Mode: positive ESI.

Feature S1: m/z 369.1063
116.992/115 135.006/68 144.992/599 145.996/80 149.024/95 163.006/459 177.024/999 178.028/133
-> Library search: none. Tentative formulas, best first: C17H16F3N2O4+ (98% of fragment height). RT 107 s.

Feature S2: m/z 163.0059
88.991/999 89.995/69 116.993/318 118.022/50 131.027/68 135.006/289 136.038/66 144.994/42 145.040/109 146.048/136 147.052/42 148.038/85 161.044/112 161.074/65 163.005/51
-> Reads as metal adduct ion. RT 110 s.

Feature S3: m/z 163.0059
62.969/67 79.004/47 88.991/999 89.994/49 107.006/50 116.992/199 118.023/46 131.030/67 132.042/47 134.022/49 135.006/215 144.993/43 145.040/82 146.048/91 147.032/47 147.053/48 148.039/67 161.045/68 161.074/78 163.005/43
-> Reads as metal adduct ion. RT 112 s.

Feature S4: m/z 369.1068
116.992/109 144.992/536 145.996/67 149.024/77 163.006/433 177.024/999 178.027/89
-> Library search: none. Tentative formulas, best first: C17H16F3N2O4+ (94% of fragment height). RT 113 s.

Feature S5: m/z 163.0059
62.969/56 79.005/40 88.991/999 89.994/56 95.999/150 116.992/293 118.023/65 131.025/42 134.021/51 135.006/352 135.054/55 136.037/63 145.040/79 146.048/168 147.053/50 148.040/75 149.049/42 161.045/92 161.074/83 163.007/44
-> Reads as metal adduct ion. RT 114 s.

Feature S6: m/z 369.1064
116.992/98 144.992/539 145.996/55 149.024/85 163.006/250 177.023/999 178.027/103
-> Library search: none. Tentative formulas, best first: C17H16F3N2O4+ (97% of fragment height). RT 116 s.

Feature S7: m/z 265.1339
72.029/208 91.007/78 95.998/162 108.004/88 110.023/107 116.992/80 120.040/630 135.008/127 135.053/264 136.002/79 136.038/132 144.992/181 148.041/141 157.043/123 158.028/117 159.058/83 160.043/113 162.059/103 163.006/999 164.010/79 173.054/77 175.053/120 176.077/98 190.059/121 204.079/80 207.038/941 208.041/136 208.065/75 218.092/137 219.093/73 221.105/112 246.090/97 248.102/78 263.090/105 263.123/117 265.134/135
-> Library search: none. Formula: undetermined. RT 120 s.

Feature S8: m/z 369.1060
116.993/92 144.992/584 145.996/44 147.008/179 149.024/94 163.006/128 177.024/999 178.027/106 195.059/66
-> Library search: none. Tentative formulas, best first: C17H16F3N2O4+ (98% of fragment height). RT 122 s.

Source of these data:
Species: Paenibacillus peoriae
Mass spectrometer: impact HD
Material: ground coffee culture extract
Time: day 7
Extract: 50% methanol in water
Project: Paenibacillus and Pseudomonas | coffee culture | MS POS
Tags: Coffee, Microbial culture
